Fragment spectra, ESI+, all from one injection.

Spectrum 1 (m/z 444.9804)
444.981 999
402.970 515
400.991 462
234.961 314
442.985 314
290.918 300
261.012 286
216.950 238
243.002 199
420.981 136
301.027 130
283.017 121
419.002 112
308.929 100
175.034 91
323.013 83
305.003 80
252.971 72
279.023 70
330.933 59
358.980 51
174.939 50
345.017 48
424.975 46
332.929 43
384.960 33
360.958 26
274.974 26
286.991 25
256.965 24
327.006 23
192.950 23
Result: Precursor loses C2H2O to 402.970, CO2 to 400.991. No formula scored well. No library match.

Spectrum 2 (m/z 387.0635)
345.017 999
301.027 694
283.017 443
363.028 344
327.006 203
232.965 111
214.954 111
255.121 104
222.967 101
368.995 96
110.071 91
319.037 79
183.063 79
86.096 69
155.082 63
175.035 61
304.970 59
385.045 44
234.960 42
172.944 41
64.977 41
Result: Precursor loses C3H6 to 345.017. By mass alone: 155.082 C7H11N2O2+, 110.071 C5H8N3+, 86.096 C5H12N+. No formula scored well. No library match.

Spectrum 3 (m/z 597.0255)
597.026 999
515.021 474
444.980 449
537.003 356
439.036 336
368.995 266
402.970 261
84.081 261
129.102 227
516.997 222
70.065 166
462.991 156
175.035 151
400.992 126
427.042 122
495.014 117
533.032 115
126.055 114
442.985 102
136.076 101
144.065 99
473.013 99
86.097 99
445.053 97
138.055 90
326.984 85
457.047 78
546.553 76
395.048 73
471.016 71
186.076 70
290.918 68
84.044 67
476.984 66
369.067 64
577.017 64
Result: By mass alone: 144.065 C6H10NO3+, 138.055 C7H8NO2+, 136.076 C8H10NO+, 129.102 C6H13N2O+, 126.055 C6H8NO2+, 86.097 C5H12N+, 84.081 C5H10N+, 84.044 C4H6NO+, 70.065 C4H8N+. Possible markers: 136.076 (tyrosine immonium), 86.097 (leucine or isoleucine immonium), 84.081 (lysine or pipecolate immonium). No formula scored well. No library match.

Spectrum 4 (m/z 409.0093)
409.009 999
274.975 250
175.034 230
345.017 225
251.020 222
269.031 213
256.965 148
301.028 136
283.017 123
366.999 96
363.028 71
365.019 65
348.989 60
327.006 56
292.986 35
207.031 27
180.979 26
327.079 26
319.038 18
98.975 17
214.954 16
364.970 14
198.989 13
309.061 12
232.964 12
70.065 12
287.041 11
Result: Precursor loses C2H2O to 366.999, CO2 to 365.019, C2H4O2 to 348.989. No formula scored well. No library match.

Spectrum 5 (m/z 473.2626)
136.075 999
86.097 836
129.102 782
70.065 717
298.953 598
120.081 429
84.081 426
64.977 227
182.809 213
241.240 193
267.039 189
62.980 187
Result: By mass alone: 136.075 C8H10NO+, 129.102 C6H13N2O+, 120.081 C8H10N+, 86.097 C5H12N+, 84.081 C5H10N+, 70.065 C4H8N+. Possible markers: 136.075 (tyrosine immonium), 120.081 (phenylalanine immonium), 86.097 (leucine or isoleucine immonium). No formula scored well. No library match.

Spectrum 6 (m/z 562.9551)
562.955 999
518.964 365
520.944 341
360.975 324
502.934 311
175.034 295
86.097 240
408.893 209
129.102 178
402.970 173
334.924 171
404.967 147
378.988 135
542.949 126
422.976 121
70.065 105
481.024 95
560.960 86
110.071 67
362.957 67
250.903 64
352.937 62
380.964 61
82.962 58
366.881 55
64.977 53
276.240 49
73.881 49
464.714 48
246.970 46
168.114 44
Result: Likely inorganic or metal-containing ion. Confidence 0.65.

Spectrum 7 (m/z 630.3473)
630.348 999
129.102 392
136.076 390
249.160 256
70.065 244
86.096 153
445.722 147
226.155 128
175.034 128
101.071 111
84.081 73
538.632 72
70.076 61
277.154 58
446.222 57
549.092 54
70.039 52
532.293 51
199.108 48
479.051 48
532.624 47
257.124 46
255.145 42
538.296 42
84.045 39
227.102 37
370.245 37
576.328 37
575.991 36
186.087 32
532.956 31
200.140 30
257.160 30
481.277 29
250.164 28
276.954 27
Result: By mass alone: 136.076 C8H10NO+, 129.102 C6H13N2O+, 101.071 C4H9N2O+, 86.096 C5H12N+, 84.081 C5H10N+, 84.045 C4H6NO+, 70.065 C4H8N+. Possible markers: 136.076 (tyrosine immonium), 86.096 (leucine or isoleucine immonium), 84.081 (lysine or pipecolate immonium). No formula scored well. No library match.

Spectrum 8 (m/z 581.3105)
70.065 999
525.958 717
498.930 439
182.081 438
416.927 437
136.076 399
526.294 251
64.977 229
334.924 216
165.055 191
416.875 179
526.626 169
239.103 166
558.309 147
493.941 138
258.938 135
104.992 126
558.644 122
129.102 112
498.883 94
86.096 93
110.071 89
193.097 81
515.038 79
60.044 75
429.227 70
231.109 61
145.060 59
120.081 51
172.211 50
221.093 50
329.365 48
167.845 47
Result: By mass alone: 136.076 C8H10NO+, 129.102 C6H13N2O+, 120.081 C8H10N+, 110.071 C5H8N3+, 86.096 C5H12N+, 70.065 C4H8N+, 60.044 C2H6NO+. Possible markers: 136.076 (tyrosine immonium), 70.065 (proline immonium). No formula scored well. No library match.

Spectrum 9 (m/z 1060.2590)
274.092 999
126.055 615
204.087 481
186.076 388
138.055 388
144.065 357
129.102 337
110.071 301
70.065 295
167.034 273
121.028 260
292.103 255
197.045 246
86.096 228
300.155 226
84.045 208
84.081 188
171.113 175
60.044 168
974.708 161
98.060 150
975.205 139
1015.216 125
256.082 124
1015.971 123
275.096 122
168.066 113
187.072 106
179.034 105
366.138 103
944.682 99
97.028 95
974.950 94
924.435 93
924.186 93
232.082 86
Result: By mass alone: 171.113 C8H15N2O2+, 168.066 C8H10NO3+, 144.065 C6H10NO3+, 138.055 C7H8NO2+, 129.102 C6H13N2O+, 126.055 C6H8NO2+, 110.071 C5H8N3+, 98.060 C5H8NO+, 97.028 C5H5O2+, 86.096 C5H12N+, 84.081 C5H10N+, 84.045 C4H6NO+, 70.065 C4H8N+, 60.044 C2H6NO+. Possible markers: 110.071 (histidine immonium), 86.096 (leucine or isoleucine immonium), 84.081 (lysine or pipecolate immonium). No formula scored well. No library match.

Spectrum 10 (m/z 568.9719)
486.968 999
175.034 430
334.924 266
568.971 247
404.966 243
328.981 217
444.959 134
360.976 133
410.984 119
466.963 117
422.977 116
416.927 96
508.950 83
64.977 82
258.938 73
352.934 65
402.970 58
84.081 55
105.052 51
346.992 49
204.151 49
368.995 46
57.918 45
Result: Likely inorganic or metal-containing ion. Confidence 0.65.

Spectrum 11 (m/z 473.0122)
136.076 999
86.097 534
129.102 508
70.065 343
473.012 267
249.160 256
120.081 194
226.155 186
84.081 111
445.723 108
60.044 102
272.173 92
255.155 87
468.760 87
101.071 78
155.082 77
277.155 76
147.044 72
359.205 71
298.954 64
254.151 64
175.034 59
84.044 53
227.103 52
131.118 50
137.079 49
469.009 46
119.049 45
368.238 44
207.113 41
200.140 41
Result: By mass alone: 155.082 C7H11N2O2+, 136.076 C8H10NO+, 131.118 C6H15N2O+, 129.102 C6H13N2O+, 120.081 C8H10N+, 101.071 C4H9N2O+, 86.097 C5H12N+, 84.081 C5H10N+, 84.044 C4H6NO+, 70.065 C4H8N+, 60.044 C2H6NO+. Possible markers: 136.076 (tyrosine immonium), 120.081 (phenylalanine immonium), 86.097 (leucine or isoleucine immonium). No formula scored well. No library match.

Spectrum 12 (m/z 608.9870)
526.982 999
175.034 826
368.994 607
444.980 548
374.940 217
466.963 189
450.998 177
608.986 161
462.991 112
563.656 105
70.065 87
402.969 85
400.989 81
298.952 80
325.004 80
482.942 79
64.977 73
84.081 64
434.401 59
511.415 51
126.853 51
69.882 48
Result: By mass alone: 84.081 C5H10N+, 70.065 C4H8N+. No formula scored well. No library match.

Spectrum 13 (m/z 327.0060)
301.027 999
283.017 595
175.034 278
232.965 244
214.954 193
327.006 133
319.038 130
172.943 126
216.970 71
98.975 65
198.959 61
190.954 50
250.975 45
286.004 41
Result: Likely metal adduct ion. Confidence 0.64.

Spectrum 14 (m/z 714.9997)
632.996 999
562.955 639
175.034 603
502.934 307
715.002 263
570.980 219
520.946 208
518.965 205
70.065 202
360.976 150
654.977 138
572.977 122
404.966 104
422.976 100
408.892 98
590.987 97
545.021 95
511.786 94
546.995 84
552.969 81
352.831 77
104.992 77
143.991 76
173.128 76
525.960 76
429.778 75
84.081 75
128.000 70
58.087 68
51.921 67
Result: By mass alone: 173.128 C8H17N2O2+, 84.081 C5H10N+, 70.065 C4H8N+. Possible markers: 70.065 (proline immonium). No formula scored well. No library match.

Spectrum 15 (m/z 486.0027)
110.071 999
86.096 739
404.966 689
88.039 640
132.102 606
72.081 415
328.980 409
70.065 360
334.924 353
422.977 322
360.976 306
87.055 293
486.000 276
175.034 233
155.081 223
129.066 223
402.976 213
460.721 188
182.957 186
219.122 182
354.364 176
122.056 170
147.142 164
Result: By mass alone: 132.102 C6H14NO2+, 129.066 C5H9N2O2+, 110.071 C5H8N3+, 88.039 C3H6NO2+, 87.055 C3H7N2O+, 86.096 C5H12N+, 72.081 C4H10N+, 70.065 C4H8N+. Possible markers: 110.071 (histidine immonium), 86.096 (leucine or isoleucine immonium), 70.065 (proline immonium). No formula scored well. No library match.

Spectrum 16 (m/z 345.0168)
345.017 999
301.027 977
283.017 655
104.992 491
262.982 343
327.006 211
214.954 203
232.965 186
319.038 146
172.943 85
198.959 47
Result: Precursor loses H2O to 327.006, CO2 to 301.027. No formula scored well. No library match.
